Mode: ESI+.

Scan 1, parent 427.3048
• 121.0635 : 232
• 133.0872 : 225
• 165.0906 : 136 [C10H13O2+]
• 166.0885 : 50
• 177.1139 : 101
• 209.1183 : 99 [C12H17O3+]
• 221.1341 : 86
• 227.1277 : 67 [C12H19O4+]
• 233.1884 : 221 [C16H25O+]
• 271.1542 : 63 [C14H23O5+]
• 277.2156 : 322 [C18H29O2+]
• 315.1814 : 1000 [C16H27O6+]
• 316.1823 : 175
• 321.2424 : 76 [C20H33O3+]
• 326.2697 : 96
• 371.2096 : 53
• 413.3007 : 85
• 427.3069 : 224 [C24H43O6+ precursor]
Annotation?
[M+H]+ of C24H42O6, probably CC(C)(C)CC(C)(C)c1ccc(OCCOCCOCCOCCOCCO)cc1. Class: Benzene and substituted derivatives. Observed at 5.5 min.
Chance of each structure for C24H42O6 [M+H]+: CC(C)(C)CC(C)(C)c1ccc(OCCOCCOCCOCCOCCO)cc1 0.72; other 0.28

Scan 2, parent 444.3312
• 121.0641 : 105 [C8H9O+]
• 133.0864 : 86
• 147.0779 : 84
• 165.0913 : 110 [C10H13O2+]
• 188.0481 : 39
• 209.1165 : 64 [C12H17O3+]
• 227.1305 : 53
• 233.1900 : 161 [C16H25O+]
• 271.1545 : 43 [C14H23O5+]
• 277.2144 : 120
• 315.1794 : 890 [C16H27O6+]
• 316.1835 : 172
• 363.3147 : 46
• 427.3051 : 1000 [C24H43O6+ (loss of NH3)]
• 428.3072 : 262
• 429.3109 : 100
• 444.3312 : 188 [C24H46NO6+ precursor]
What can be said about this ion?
[M+NH4]+ of C24H42O6, probably CC(C)(C)CC(C)(C)c1ccc(OCCOCCOCCOCCOCCO)cc1. Class: Benzene and substituted derivatives. Observed at 5.5 min.
Chance of each structure for C24H42O6 [M+NH4]+: CC(C)(C)CC(C)(C)c1ccc(OCCOCCOCCOCCOCCO)cc1 0.75; CCCCCC(C)(C)c1ccc(OCCOCCOCCOCCOCCO)cc1 0.05; other 0.20

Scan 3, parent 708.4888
• 121.0658 : 102 [C8H9O+]
• 131.0901 : 55
• 133.0864 : 126 [C6H13O3+]
• 147.0813 : 83 [C10H11O+]
• 149.0979 : 56
• 165.0905 : 77 [C10H13O2+]
• 177.1102 : 68
• 233.1910 : 323 [C16H25O+]
• 277.2145 : 123 [C18H29O2+]
• 278.2162 : 91
• 353.2270 : 94 [C27H29+]
• 361.2356 : 92 [C22H33O4+]
• 662.4449 : 54 [C34H64NO11+ (loss of C2H6O)]
• 691.4579 : 225 [C36H67O12+ (loss of NH3)]
• 692.4561 : 101 [C35H66NO12+ (loss of CH4)]
• 706.3586 : 362
• 706.4384 : 190
• 708.4893 : 1000 [C36H70NO12+ precursor]
Best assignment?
Best ion formula, uncertain: C36H70NO12+. Observed at 5.6 min.
Chance of each structure for C36H66O12 [M+NH4]+: Octoxynol-11, CC(C)(C)CC(C)(C)c1ccc(OCCOCCOCCOCCOCCOCCOCCOCCOCCOCCOCCO)cc1 0.17; CCCCCCCCc1ccc(OCCOCCOCCOCCOCCOCCOCCOCCOCCOCCOCCO)cc1 0.06; other 0.77

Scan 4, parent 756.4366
• 123.0815 : 143
• 138.0895 : 81
• 154.1225 : 910 [C9H16NO+]
• 155.1269 : 134
• 170.1184 : 94 [C9H16NO2+]
• 186.1490 : 431 [C10H20NO2+]
• 188.0532 : 423 [C11H10NS+]
• 190.0673 : 123 [C11H12NS+]
• 194.1167 : 80 [C11H16NO2+]
• 205.0798 : 138 [C11H13N2S+]
• 208.1304 : 87
• 234.1853 : 100 [C15H24NO+]
• 246.1505 : 90
• 260.1674 : 371 [C13H26NO2S+]
• 278.1731 : 97
• 292.1909 : 152 [C17H26NO3+]
• 293.1908 : 93
• 450.2209 : 154
• 464.2393 : 234
• 466.2548 : 79
• 482.2439 : 173
• 496.2641 : 384 [C28H38N3O3S+]
• 498.2758 : 86
• 724.4108 : 390 [C39H58N5O6S+ (loss of CH4O)]
• 725.4169 : 86
• 726.4225 : 199 [C39H60N5O6S+ (loss of CH2O)]
• 727.4318 : 89
• 756.4365 : 1000 [C40H62N5O7S+ precursor]
Which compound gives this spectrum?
Best ion formula, uncertain: C40H62N5O7S+. A better scan would help confirm this. Observed at 5.8 min.

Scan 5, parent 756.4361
• 138.0934 : 110
• 154.1226 : 864 [C9H16NO+]
• 155.1257 : 127
• 170.1145 : 197
• 186.1501 : 668
• 188.0527 : 514 [C11H10NS+]
• 189.0591 : 126 [C8H13O3S+]
• 190.0673 : 189 [C11H12NS+]
• 205.0772 : 136 [C14H9N2+]
• 206.0777 : 104 [C6H12N3O5+]
• 208.1315 : 137
• 234.1800 : 113 [C10H24N3O3+]
• 246.1532 : 123 [C12H24NO2S+]
• 260.1624 : 411
• 277.1919 : 101 [C16H25N2O2+]
• 292.1900 : 352 [C17H26NO3+]
• 293.1959 : 105
• 383.2573 : 125
• 464.2343 : 259
• 466.2474 : 109
• 482.2470 : 172 [C27H36N3O3S+]
• 496.2630 : 257 [C28H38N3O3S+]
• 497.2672 : 109
• 498.2801 : 220 [C28H40N3O3S+]
• 724.4066 : 552 [C39H58N5O6S+ (loss of CH4O)]
• 725.4116 : 264
• 726.4207 : 322 [C39H60N5O6S+ (loss of CH2O)]
• 756.4352 : 1000 [C40H62N5O7S+ precursor]
Best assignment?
C40H62N5O7S+; most likely C40H61N5O7S as [M+H]+. No structure assigned. A better scan would help confirm this. Observed at 5.8 min.

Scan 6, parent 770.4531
• 123.0806 : 44 [C8H11O+]
• 138.0915 : 41 [C8H12NO+]
• 154.1231 : 700 [C9H16NO+]
• 155.1263 : 57
• 170.1183 : 96 [C9H16NO2+]
• 186.1488 : 376 [C10H20NO2+]
• 188.0535 : 311 [C11H10NS+]
• 189.0571 : 42
• 205.0795 : 138 [C11H13N2S+]
• 208.1322 : 92 [C12H18NO2+]
• 231.0585 : 33 [C12H11N2OS+]
• 232.1701 : 36 [C15H22NO+]
• 260.1645 : 217 [C16H22NO2+]
• 261.1683 : 36
• 292.1901 : 212 [C17H26NO3+]
• 293.1956 : 47
• 356.1800 : 48
• 397.2723 : 69
• 464.2361 : 274
• 465.2428 : 67
• 496.2627 : 259 [C28H38N3O3S+]
• 497.2674 : 112
• 559.3339 : 42
• 706.4004 : 58 [C39H56N5O5S+ (loss of C2H8O2)]
• 738.4262 : 382 [C40H60N5O6S+ (loss of CH4O)]
• 739.4304 : 186
• 740.4257 : 45
• 770.4523 : 1000 [C41H64N5O7S+ precursor]
What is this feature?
Best ion formula, uncertain: C41H64N5O7S+. Observed at 5.9 min.

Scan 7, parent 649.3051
• 143.1066 : 92 [C8H15O2+]
• 199.0987 : 70 [C11H11N4+]
• 256.1546 : 231 [C13H22NO4+]
• 257.1602 : 60
• 284.1485 : 1000
• 285.1509 : 70
• 366.1635 : 59
• 445.2345 : 713
• 446.2376 : 190
• 447.2422 : 40
• 649.3020 : 94 [C35H45N4O6S+ precursor]
Best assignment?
C35H45N4O6S+; most likely C35H44N4O6S as [M+H]+. No structure assigned. Class: Carboxylic acids and derivatives. Observed at 6.0 min.

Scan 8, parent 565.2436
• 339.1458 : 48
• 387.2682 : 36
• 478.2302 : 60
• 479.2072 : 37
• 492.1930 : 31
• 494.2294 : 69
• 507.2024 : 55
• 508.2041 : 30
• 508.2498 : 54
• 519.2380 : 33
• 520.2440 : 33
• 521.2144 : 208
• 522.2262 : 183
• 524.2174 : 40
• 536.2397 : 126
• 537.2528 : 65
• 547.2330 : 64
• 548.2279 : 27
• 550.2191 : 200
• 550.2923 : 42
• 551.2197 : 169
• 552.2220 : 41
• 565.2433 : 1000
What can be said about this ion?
Precursor loses H2O to 547.2330, CH2O2 to 519.2380. No formula scored well. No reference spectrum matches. Observed at 6.3 min.

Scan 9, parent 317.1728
• 109.0998 : 47
• 113.0214 : 82 [C3H6NaO3+]
• 149.0589 : 70 [C9H9O2+]
• 238.1237 : 46
• 245.1515 : 72 [C14H22NaO2+ (loss of C3H4O2)]
• 299.2003 : 47
• 317.1717 : 1000 [C17H26NaO4+ precursor]
What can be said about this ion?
Best ion formula, uncertain: C17H26NaO4+. Observed at 6.3 min.

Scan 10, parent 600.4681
• 133.0855 : 114 [C6H13O3+]
• 175.1008 : 39
• 177.1101 : 160
• 177.1541 : 37
• 221.1374 : 127 [C10H21O5+]
• 265.1593 : 57 [C19H21O+]
• 309.1918 : 70 [C14H29O7+]
• 319.2238 : 66
• 327.2073 : 47
• 344.2186 : 52
• 415.2525 : 812 [C18H39O10+]
• 415.3091 : 68
• 416.2571 : 99
• 417.2610 : 51
• 580.4432 : 51
• 583.4409 : 93 [C30H63O10+ (loss of NH3)]
• 584.4474 : 46
• 597.3825 : 85
• 598.2293 : 39
• 600.4687 : 1000 [C30H66NO10+ precursor]
Identity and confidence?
Tentatively Polidocanol, CCCCCCCCCCCCOCCOCCOCCOCCOCCOCCOCCOCCOCCO or a related isomer (C30H62O10, [M+NH4]+). A better scan would help confirm this. Observed at 6.3 min.
Chance of each structure for C30H62O10 [M+NH4]+: Polidocanol, CCCCCCCCCCCCOCCOCCOCCOCCOCCOCCOCCOCCOCCO 0.54; CCCCCCCCCCCCC(O)COCCOCCOCCOCCOCCOCCOCCOCCO 0.03; other 0.43

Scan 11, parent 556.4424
• 133.0865 : 317 [C6H13O3+]
• 134.0881 : 37
• 177.1121 : 221 [C8H17O4+]
• 221.1387 : 48 [C10H21O5+]
• 283.1732 : 55 [C12H27O7+]
• 353.2157 : 62
• 371.0598 : 43
• 371.2282 : 1000 [C16H35O9+]
• 372.2309 : 264
• 373.2333 : 65
• 539.4137 : 90 [C28H59O9+ (loss of NH3)]
• 540.4212 : 51
• 556.4423 : 750 [C28H62NO9+ precursor]
Best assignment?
Tentatively Octaethylene glycol monododecyl ether, CCCCCCCCCCCCOCCOCCOCCOCCOCCOCCOCCOCCO or a related isomer (C28H58O9, [M+NH4]+). Class: Organooxygen compounds. Observed at 6.4 min.
Chance of each structure for C28H58O9 [M+NH4]+: Octaethylene glycol monododecyl ether, CCCCCCCCCCCCOCCOCCOCCOCCOCCOCCOCCOCCO 0.68; other 0.32

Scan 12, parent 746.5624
• 133.0848 : 182 [C6H13O3+]
• 177.1118 : 98 [C8H17O4+]
• 313.2775 : 47 [C22H35N+•]
• 353.2178 : 57 [C16H33O8+]
• 397.2539 : 32
• 441.2657 : 42
• 547.3345 : 130 [C24H51O13+]
• 548.3333 : 91
• 730.5346 : 42 [C36H76NO13+ (loss of CH4)]
• 743.3675 : 64
• 744.3268 : 40
• 746.5620 : 1000 [C37H80NO13+ precursor]
What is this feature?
Best ion formula, uncertain: C37H80NO13+. Observed at 6.8 min.

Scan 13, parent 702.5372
• 131.0886 : 27
• 133.0861 : 247 [C6H13O3+]
• 177.1126 : 84 [C8H17O4+]
• 309.1891 : 44 [C14H29O7+]
• 327.2026 : 43 [C14H31O8+]
• 353.2104 : 35 [C23H29O3+]
• 459.2712 : 36
• 503.3059 : 412 [C22H47O12+]
• 504.3091 : 90
• 505.3102 : 41
• 670.3287 : 39
• 685.5052 : 48 [C35H73O12+ (loss of NH3)]
• 699.3312 : 26
• 700.3379 : 27
• 700.4906 : 58
• 702.5348 : 1000 [C35H76NO12+ precursor]
Annotation?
C35H76NO12+; most likely C35H72O12 as [M+NH4]+. No structure assigned. Observed at 6.9 min.
Chance of each structure for C35H72O12 [M+NH4]+: CCCCCCCCCCCC(C)OCCOCCOCCOCCOCCOCCOCCOCCOCCOCCOCCO (in silico) 0.06; CCCCCCCCCCCCCOCCOCCOCCOCCOCCOCCOCCOCCOCCOCCOCCO 0.05; other 0.89

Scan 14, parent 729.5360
• 133.0877 : 304
• 177.1118 : 168 [C8H17O4+]
• 188.0522 : 84
• 189.0585 : 43
• 200.1717 : 43
• 221.1390 : 68 [C10H21O5+]
• 229.1378 : 63
• 265.1642 : 73 [C12H25O6+]
• 353.2163 : 130 [C16H33O8+]
• 397.2438 : 49 [C18H37O9+]
• 415.2658 : 76
• 441.2685 : 70 [C20H41O10+]
• 503.3048 : 81 [C22H47O12+]
• 547.3310 : 1000 [C24H51O13+]
• 548.3399 : 240
• 549.3453 : 96
Best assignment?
C37H77O13+; most likely C37H76O13 as [M+H]+. No structure assigned. Class: Organooxygen compounds. Observed at 6.9 min.
Chance of each structure for C37H76O13 [M+H]+: CCCCCCCCCCCC(C)OCCOCCOCCOCCOCCOCCOCCOCCOCCOCCOCCOCCO (in silico) 0.12; CCCCCCCCCCCCCOCCOCCOCCOCCOCCOCCOCCOCCOCCOCCOCCOCCO 0.08; CCCCCCCC(CCCCC)OCCOCCOCCOCCOCCOCCOCCOCCOCCOCCOCCOCCO 0.04; CCCCCCC(CCCCC)COCCOCCOCCOCCOCCOCCOCCOCCOCCOCCOCCOCCO 0.03; other 0.73

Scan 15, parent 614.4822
• 133.0851 : 216 [C6H13O3+]
• 134.0870 : 88
• 175.0939 : 47
• 177.1134 : 135
• 265.1649 : 120 [C12H25O6+]
• 337.0956 : 68
• 371.2255 : 55 [C16H35O9+]
• 415.2523 : 760 [C18H39O10+]
• 416.2603 : 171
• 417.2539 : 55
• 521.3298 : 49
• 597.4569 : 162 [C31H65O10+ (loss of NH3)]
• 612.2102 : 48
• 614.4816 : 1000 [C31H68NO10+ precursor]
Best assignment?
C31H68NO10+; most likely C31H64O10 as [M+NH4]+. No structure assigned. Observed at 6.9 min.
Chance of each structure for C31H64O10 [M+NH4]+: CCCCCCCCCCCCCOCCOCCOCCOCCOCCOCCOCCOCCOCCO 0.05; CCCCCCCC(CCCCC)OCCOCCOCCOCCOCCOCCOCCOCCOCCO 0.05; CCCCCCCCCCCC(C)OCCOCCOCCOCCOCCOCCOCCOCCOCCO (in silico) 0.03; other 0.87

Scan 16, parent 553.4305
• 133.0852 : 258 [C6H13O3+]
• 134.0901 : 50
• 177.1117 : 307 [C8H17O4+]
• 178.1172 : 41
• 221.1380 : 95 [C10H21O5+]
• 239.1481 : 44 [C10H23O6+]
• 265.1611 : 49
• 283.1732 : 91 [C12H27O7+]
• 327.2007 : 114 [C14H31O8+]
• 371.2278 : 1000 [C16H35O9+]
• 372.2276 : 178
• 373.2384 : 62
Annotation?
Best ion formula, uncertain: C29H61O9+. Class: Organooxygen compounds. Observed at 7.0 min.
Chance of each structure for C29H60O9 [M+H]+: CCCCCCCCCCCC(C)OCCOCCOCCOCCOCCOCCOCCOCCO 0.22; other 0.78

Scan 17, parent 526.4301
• 133.0852 : 145
• 134.0918 : 58
• 177.1108 : 163
• 221.1400 : 69
• 239.1486 : 35
• 327.2006 : 1000 [C14H31O8+]
• 328.2040 : 187
• 329.2074 : 44
• 509.4034 : 100 [C27H57O8+ (loss of NH3)]
• 510.4075 : 59
• 526.4315 : 429 [C27H60NO8+ precursor]
Best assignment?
C27H60NO8+; most likely C27H56O8 as [M+NH4]+. No structure assigned. Observed at 7.0 min.
Chance of each structure for C27H56O8 [M+NH4]+: CCCCCCCCCCCC(C)OCCOCCOCCOCCOCCOCCOCCO (in silico) 0.07; CCCCC(CCCC)(CCCC)OCCOCCOCCOCCOCCOCCOCCO 0.03; CCCCCCC(CCCCCC)OCCOCCOCCOCCOCCOCCOCCO (in silico) 0.03; CCCCCCCCCCC(CC)OCCOCCOCCOCCOCCOCCOCCO (in silico) 0.03; other 0.84

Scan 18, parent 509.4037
• 133.0856 : 173
• 134.0900 : 68
• 175.0896 : 46
• 177.1107 : 166
• 221.1382 : 72
• 239.1502 : 90 [C10H23O6+]
• 283.1729 : 93
• 327.2012 : 1000 [C14H31O8+]
• 328.2035 : 197
Which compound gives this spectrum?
Best ion formula, uncertain: C27H57O8+. This ion alone may not settle the call. Observed at 7.1 min.

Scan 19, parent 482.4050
• 133.0850 : 175
• 159.0778 : 59
• 172.0998 : 59
• 177.1128 : 115
• 195.1266 : 37
• 237.1270 : 59
• 283.1745 : 1000 [C12H27O7+]
• 284.1769 : 111
• 285.1783 : 79
• 316.1785 : 51
• 466.3836 : 39
• 467.3698 : 35
• 482.4026 : 120 [C25H56NO7+ precursor]
Best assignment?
C25H56NO7+; most likely C25H52O7 as [M+NH4]+. No structure assigned. Observed at 7.1 min.
Chance of each structure for C25H52O7 [M+NH4]+: CCCCCCCCCCCCCOCCOCCOCCOCCOCCOCCO 0.24; CCCCCCCCCCCC(C)OCCOCCOCCOCCOCCOCCO (in silico) 0.08; other 0.68

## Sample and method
Species: Cyanobacteria
Acquired on: maXis
Title: Cyanobacteria Plate 32 33 34
